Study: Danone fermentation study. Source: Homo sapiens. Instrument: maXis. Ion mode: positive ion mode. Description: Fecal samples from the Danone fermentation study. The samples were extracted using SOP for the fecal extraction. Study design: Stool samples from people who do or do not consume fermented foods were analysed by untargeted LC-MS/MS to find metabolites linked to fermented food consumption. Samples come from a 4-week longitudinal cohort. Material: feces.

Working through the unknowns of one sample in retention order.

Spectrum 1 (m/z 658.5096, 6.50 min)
- INTENSE (>25%): 658.5103 [C33H72NO11+ precursor]
- MODERATE (5-25%): 641.4846 [C33H69O11+ (NH3 lost)]; 133.0850 [C6H13O3+]; 89.0598 [C4H9O2+]; 177.1111 [C8H17O4+]
- FAINT (<5%): 315.2877 [C19H39O3+]; 85.1008 [C6H13+]; 642.4884; 117.0915 [C6H13O2+]; 221.1332 [C17H17+]; 90.0637; 475.3272; 99.1164 [C7H15+]; 111.1192
Best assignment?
[M+NH4]+ of C33H68O11; a weak lead is C13-Alcohol-10-ethoxylate, CCCCCCCCCCCCCOCCOCCOCCOCCOCCOCCOCCOCCOCCOCCO or something close to it. Likely class: Organooxygen compounds. (p = 0.51).
Structure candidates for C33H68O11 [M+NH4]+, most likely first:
C13-Alcohol-10-ethoxylate, CCCCCCCCCCCCCOCCOCCOCCOCCOCCOCCOCCOCCOCCOCCO, p=40%
CC(C)CCCCCCCCCCOCCOCCOCCOCCOCCOCCOCCOCCOCCOCCO, p=7%
other, p=53%

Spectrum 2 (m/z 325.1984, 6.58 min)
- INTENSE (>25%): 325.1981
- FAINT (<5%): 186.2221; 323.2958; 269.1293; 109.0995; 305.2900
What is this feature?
Composition C16H30NaO5+; not identified further. Another ion of the same compound would help confirm this.

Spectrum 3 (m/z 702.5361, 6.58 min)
- INTENSE (>25%): 702.5358 [C35H76NO12+ precursor]
- MODERATE (5-25%): 89.0596 [C4H9O2+]; 133.0858 [C6H13O3+]; 685.5086 [C35H73O12+ (NH3 lost)]; 177.1126 [C8H17O4+]
- FAINT (<5%): 686.5125; 85.1007 [C6H13+]; 99.1160 [C7H15+]; 183.2123; 87.0449; 127.1469; 117.0902 [C6H13O2+]; 315.2889 [C19H39O3+]; 113.1329 [C8H17+]
Annotation?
[M+NH4]+ of C35H72O12; a weak lead is CCCCCCCCCCCCCOCCOCCOCCOCCOCCOCCOCCOCCOCCOCCOCCO or something close to it. Likely class: Organooxygen compounds. (p = 0.52).
Structure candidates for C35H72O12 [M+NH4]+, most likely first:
CCCCCCCCCCCCCOCCOCCOCCOCCOCCOCCOCCOCCOCCOCCOCCO, p=41%
CC(C)CCCCCCCCCCOCCOCCOCCOCCOCCOCCOCCOCCOCCOCCOCCO, p=7%
other, p=52%

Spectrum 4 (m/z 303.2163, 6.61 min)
- INTENSE (>25%): 89.0231 [C3H5O3+]; 145.0856 [C7H13O3+ (C9H18O2 lost)]
- MODERATE (5-25%): 201.1487 [C11H21O3+ (C5H10O2 lost)]; 146.0891
- FAINT (<5%): 219.1596 [C11H23O4+ (C5H8O lost)]; 90.0268
Identity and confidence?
Likely dibutyl 2-butoxybutanedioate, CCCCOC(=O)CC(OCCCC)C(=O)OCCCC (C16H30O5, [M+H]+). (p = 0.72).
Structure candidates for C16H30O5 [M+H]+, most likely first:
dibutyl 2-butoxybutanedioate, CCCCOC(=O)CC(OCCCC)C(=O)OCCCC, p=72%
bis(2-methylpropyl) 2-(2-methylpropoxy)butanedioate, CC(C)COC(=O)CC(OCC(C)C)C(=O)OCC(C)C, p=3%
other, p=25%

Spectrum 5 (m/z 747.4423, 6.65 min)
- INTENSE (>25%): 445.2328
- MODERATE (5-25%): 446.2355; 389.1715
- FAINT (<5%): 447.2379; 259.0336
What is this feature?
Tentative formulas, best first: C40H63N2O11+ 0.09. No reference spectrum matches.

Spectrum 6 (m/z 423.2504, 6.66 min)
- INTENSE (>25%): 180.9893 [C4H6O6P+]; 237.0519 [C8H14O6P+ (C12H26O lost)]; 152.9944 [C3H6O5P+]; 423.2503 [C20H40O7P+ precursor]
- MODERATE (5-25%): 367.1874 [C16H32O7P+ (C4H8 lost)]; 198.9999 [C4H8O7P+]; 293.1147 [C12H22O6P+ (C8H18O lost)]; 162.9787 [C4H4O5P+]; 311.1254 [C12H24O7P+ (C8H16 lost)]; 134.9839 [C3H4O4P+]; 349.1767 [C16H30O6P+ (C4H10O lost)]
- FAINT (<5%): 255.0620 [C8H16O7P+ (C12H24 lost)]; 181.9919; 368.1918
Best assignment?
Likely dibutyl 2-dibutoxyphosphorylbutanedioate, CCCCOC(=O)CC(C(=O)OCCCC)P(=O)(OCCCC)OCCCC (C20H39O7P, [M+H]+). (p = 0.76).
Structure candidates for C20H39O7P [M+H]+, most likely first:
dibutyl 2-dibutoxyphosphorylbutanedioate, CCCCOC(=O)CC(C(=O)OCCCC)P(=O)(OCCCC)OCCCC, p=76%
other, p=24%

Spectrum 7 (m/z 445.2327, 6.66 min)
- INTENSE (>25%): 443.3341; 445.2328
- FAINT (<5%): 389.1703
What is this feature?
Ion formula probably C20H39NaO7P+. Some main peaks are unassigned, so the spectrum may be mixed.

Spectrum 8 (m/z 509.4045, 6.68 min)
- INTENSE (>25%): 133.0851; 509.4048 [C27H57O8+ precursor]; 89.0594; 327.1998 [C14H31O8+ (C13H26 lost)]; 177.1117
- MODERATE (5-25%): 315.2880 [C19H39O3+ (C8H18O5 lost)]; 85.1016 [C6H13+]; 183.2102 [C13H27+]; 271.2641 [C17H35O2+]; 221.1375; 239.1494 [C10H23O6+]; 113.1309; 227.2351; 127.1473 [C9H19+]
Which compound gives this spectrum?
C27H57O8+; most likely C27H56O8 as [M+H]+. No structure assigned. (p = 0.89).
Structure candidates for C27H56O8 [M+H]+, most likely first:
CCCCCCCCCCCCCOCCOCCOCCOCCOCCOCCOCCO, p=27%
CC(C)CCCCCCCCCCOCCOCCOCCOCCOCCOCCOCCO, p=11%
other, p=62%

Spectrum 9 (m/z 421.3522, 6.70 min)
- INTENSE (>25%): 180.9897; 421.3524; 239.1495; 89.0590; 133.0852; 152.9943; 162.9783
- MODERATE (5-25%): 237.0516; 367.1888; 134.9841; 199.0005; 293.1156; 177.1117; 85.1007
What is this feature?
C23H49O6+; most likely C23H48O6 as [M+H]+. No structure assigned.

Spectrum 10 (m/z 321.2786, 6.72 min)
- INTENSE (>25%): 321.2787 [C21H37O2+ precursor]
- MODERATE (5-25%): 95.0851 [C7H11+]; 81.0695 [C6H9+]
- FAINT (<5%): 93.0693 [C7H9+]; 113.0600 [C6H9O2+]; 83.0843; 79.0536 [C6H7+]; 87.0449 [C4H7O2+]; 105.0692 [C8H9+]; 81.0329 [C5H5O+]; 109.1005 [C8H13+]; 121.1000; 131.0854 [C10H11+ (C11H26O2 lost)]; 89.0234
Identity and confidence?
Tentatively the lipid FA 21:3 (C21H36O2, [M+H]+). (p = 0.57)

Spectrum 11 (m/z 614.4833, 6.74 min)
- INTENSE (>25%): 614.4840 [C31H68NO10+ precursor]; 597.4570 [C31H65O10+ (NH3 lost)]
- MODERATE (5-25%): 133.0861 [C6H13O3+]; 89.0597 [C4H9O2+]; 598.4590
- FAINT (<5%): 177.1114 [C8H17O4+]; 415.2516 [C18H39O10+ (C13H29N lost)]; 183.2115 [C13H27+]; 271.2630 [C17H35O2+]; 221.1358; 85.1007 [C6H13+]; 599.4610; 325.1990 [C18H29O5+]; 265.1699
What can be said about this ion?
[M+NH4]+ of C31H64O10; a weak lead is CCCCCCCCCCCCCOCCOCCOCCOCCOCCOCCOCCOCCOCCO or something close to it. (p = 0.51).
Structure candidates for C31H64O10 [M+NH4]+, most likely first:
CCCCCCCCCCCCCOCCOCCOCCOCCOCCOCCOCCOCCOCCO, p=37%
CC(C)CCCCCCCCCCOCCOCCOCCOCCOCCOCCOCCOCCOCCO, p=6%
CCCCCCCCCCC(C)COCCOCCOCCOCCOCCOCCOCCOCCOCCO, p=4%
other, p=53%

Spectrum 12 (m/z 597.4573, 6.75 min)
- INTENSE (>25%): 597.4589 [C31H65O10+ precursor]; 133.0858 [C6H13O3+]; 89.0588 [C4H9O2+]; 415.2538 [C18H39O10+ (C13H26 lost)]; 177.1127 [C8H17O4+]
- MODERATE (5-25%): 595.2523; 315.2885 [C19H39O3+]; 183.2110 [C13H27+]; 271.2658; 227.2375 [C15H31O+]; 311.2565 [C19H35O3+]; 221.1390 [C10H21O5+]; 127.1471 [C9H19+]; 283.1726
Which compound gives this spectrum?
C31H65O10+; most likely C31H64O10 as [M+H]+. No structure assigned. (p = 0.82).
Structure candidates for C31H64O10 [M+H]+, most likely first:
CCCCCCCCCCCCCOCCOCCOCCOCCOCCOCCOCCOCCOCCO, p=35%
CCCCCCCCCCC(C)COCCOCCOCCOCCOCCOCCOCCOCCOCCO, p=4%
CC(C)CCCCCCCCCCOCCOCCOCCOCCOCCOCCOCCOCCOCCO, p=4%
CCCCCCCC(CCCCC)OCCOCCOCCOCCOCCOCCOCCOCCOCCO, p=3%
other, p=54%

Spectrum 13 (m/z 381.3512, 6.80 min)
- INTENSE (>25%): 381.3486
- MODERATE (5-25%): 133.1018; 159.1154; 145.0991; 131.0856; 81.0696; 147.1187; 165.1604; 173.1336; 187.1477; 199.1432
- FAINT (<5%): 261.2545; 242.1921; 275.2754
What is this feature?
Ion formula probably C28H45+.

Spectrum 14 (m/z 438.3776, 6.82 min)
- INTENSE (>25%): 421.3528 [C23H49O6+ (NH3 lost)]; 239.1485 [C10H23O6+ (C13H29N lost)]; 133.0847
- MODERATE (5-25%): 89.0592; 422.3554; 438.3774 [C23H52NO6+ precursor]; 177.1124
- FAINT (<5%): 195.1193; 183.2118; 421.2961; 99.1197; 423.3570; 221.1340
What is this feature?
C23H52NO6+; most likely C23H48O6 as [M+NH4]+. No structure assigned. This scan alone may not settle the call. (p = 0.91).
Structure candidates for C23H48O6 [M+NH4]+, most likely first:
2-[2-[2-[2-(2-tridecoxyethoxy)ethoxy]ethoxy]ethoxy]ethanol, CCCCCCCCCCCCCOCCOCCOCCOCCOCCO, p=34%
CCCCCCCCCCC(C)COCCOCCOCCOCCOCCO (in silico), p=3%
other, p=63%

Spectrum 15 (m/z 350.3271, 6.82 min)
- INTENSE (>25%): 151.0961 [C6H15O4+ (C13H29N lost)]; 333.2995 [C19H41O4+ (NH3 lost)]
- MODERATE (5-25%): 89.0593; 133.0844; 334.3012; 152.0992
- FAINT (<5%): 265.2226; 107.0717; 141.1685; 333.2145; 177.1624; 271.2615; 335.3187; 233.1758
Annotation?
C19H44NO4+; most likely C19H40O4 as [M+NH4]+. No structure assigned. This scan alone may not settle the call. (p = 0.89).
Structure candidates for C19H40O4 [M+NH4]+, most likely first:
2-[2-(2-tridecoxyethoxy)ethoxy]ethanol, CCCCCCCCCCCCCOCCOCCOCCO, p=40%
2-[2-[2-(11-methyldodecoxy)ethoxy]ethoxy]ethanol, CC(C)CCCCCCCCCCOCCOCCOCCO, p=6%
other, p=54%

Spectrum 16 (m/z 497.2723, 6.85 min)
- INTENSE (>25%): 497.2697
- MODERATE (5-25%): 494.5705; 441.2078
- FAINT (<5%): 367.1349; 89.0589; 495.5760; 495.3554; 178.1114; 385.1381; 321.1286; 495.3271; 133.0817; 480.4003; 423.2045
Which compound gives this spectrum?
Ion formula probably C28H42NaO4S+. This scan alone may not settle the call.

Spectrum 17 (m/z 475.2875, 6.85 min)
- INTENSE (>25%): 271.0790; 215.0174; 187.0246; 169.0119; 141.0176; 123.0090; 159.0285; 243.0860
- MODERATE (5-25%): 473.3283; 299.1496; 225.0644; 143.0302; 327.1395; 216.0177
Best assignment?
Ion formula probably C24H43O9+. This scan alone may not settle the call.

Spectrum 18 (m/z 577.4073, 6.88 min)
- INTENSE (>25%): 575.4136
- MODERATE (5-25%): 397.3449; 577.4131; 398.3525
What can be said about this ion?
Ion formula probably C34H57O7+. This scan alone may not settle the call. Some main peaks are unassigned, so the spectrum may be mixed.

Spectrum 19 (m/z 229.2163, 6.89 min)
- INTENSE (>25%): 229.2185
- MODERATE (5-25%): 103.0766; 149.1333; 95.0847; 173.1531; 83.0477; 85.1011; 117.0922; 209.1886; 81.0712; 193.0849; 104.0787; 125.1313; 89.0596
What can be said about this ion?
Precursor loses C4H8 to 173.1531. Small ions: 89.0596 C4H9O2+, 85.1011 C6H13+. Possible markers: 89.0596 (polyethylene glycol unit). Formula: undetermined. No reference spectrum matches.

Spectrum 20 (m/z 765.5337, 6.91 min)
- INTENSE (>25%): 765.5322 [C38H78NaO13+ precursor]; 393.2600
- MODERATE (5-25%): 337.1038; 394.2668; 449.2466
- FAINT (<5%): 763.4572; 355.2828; 395.2711; 451.2674; 89.0604 [C4H9O2+]; 338.1062; 449.2902; 153.0935; 762.5145
Annotation?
Ion formula probably C38H78NaO13+. Another ion of the same compound would help confirm this. (p = 0.71)

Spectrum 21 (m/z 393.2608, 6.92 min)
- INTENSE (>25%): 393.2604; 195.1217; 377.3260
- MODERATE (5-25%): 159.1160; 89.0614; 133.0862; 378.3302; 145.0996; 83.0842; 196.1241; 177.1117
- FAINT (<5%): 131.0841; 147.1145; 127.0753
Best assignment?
Ion formula probably C23H37O5+. This scan alone may not settle the call.

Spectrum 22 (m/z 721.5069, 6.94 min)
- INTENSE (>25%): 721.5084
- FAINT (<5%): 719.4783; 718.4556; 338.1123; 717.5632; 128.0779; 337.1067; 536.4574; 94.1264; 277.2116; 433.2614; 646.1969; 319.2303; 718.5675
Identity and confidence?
Ion formula probably C36H74NaO12+. Another ion of the same compound would help confirm this.

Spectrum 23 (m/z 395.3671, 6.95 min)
- INTENSE (>25%): 395.3670 [C29H47+ precursor]
- MODERATE (5-25%): 159.1165 [C12H15+]; 145.1011 [C11H13+]; 133.1012 [C10H13+]; 81.0701 [C6H9+]; 393.2608; 147.1165 [C11H15+]
- FAINT (<5%): 131.0849 [C10H11+]; 377.3272; 95.0857 [C7H11+]; 173.1321 [C13H17+]; 97.1016 [C7H13+]; 146.1044; 255.2102 [C19H27+ (C10H20 lost)]
Best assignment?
Ion formula probably C29H47+. Likely class: Steroids and steroid derivatives. (p = 0.88).
Structure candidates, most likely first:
Ikshusterol, CCC(CCC(C)C1CCC2C3C(O)C=C4CC(O)CCC4(C)C3CCC12C)C(C)C as [M+H-2H2O]+, p=19%
Stigmast-4-ene-3,6-diol, CCC(CCC(C)C1CCC2C3CC(O)C4=CC(O)CCC4(C)C3CCC12C)C(C)C as [M+H-2H2O]+, p=4%
CCC(CCC(C)C1CCC2C3C=CC4=CC=CCC4(C)C3CCC12C)C(C)C as [M+H]+, p=4%
other, p=73%

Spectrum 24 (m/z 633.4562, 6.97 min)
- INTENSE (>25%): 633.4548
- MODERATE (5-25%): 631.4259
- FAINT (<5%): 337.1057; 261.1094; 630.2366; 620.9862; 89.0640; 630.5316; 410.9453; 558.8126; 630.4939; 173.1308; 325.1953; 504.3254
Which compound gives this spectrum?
Ion formula probably C32H66NaO10+. Another ion of the same compound would help confirm this.

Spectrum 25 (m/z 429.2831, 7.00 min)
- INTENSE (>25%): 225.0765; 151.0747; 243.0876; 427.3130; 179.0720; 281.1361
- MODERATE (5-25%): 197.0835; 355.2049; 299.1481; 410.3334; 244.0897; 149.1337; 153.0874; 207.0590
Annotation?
Composition C23H41O7+; not identified further. This scan alone may not settle the call.

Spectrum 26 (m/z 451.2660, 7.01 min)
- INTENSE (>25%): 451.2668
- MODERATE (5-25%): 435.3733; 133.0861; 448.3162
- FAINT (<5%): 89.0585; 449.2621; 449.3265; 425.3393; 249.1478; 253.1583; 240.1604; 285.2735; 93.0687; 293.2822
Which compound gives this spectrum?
Ion formula probably C23H40NaO7+. Another ion of the same compound would help confirm this.

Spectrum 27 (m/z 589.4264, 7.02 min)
- INTENSE (>25%): 589.4277 [C39H57O4+ precursor]
- MODERATE (5-25%): 409.3449 [C29H45O+ (C10H12O3 lost)]
- FAINT (<5%): 410.3489; 196.1305; 587.4119; 428.3677; 142.9426; 587.4581; 287.1531; 147.1183; 178.1302; 395.3688 [C29H47+ (C10H10O4 lost)]; 586.3657; 412.3701
What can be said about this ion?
Ion formula probably C39H57O4+. This scan alone may not settle the call. (p = 0.79)

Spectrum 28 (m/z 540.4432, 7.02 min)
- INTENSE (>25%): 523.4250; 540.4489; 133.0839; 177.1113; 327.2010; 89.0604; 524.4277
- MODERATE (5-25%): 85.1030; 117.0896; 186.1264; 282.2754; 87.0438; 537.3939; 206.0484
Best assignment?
Ion formula probably C28H62NO8+. This scan alone may not settle the call.

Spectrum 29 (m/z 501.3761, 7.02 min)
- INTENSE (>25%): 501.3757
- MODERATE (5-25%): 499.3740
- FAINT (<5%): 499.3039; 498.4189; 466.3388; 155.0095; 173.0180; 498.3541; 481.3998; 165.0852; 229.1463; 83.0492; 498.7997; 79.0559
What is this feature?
Ion formula probably C26H54NaO7+. Another ion of the same compound would help confirm this.
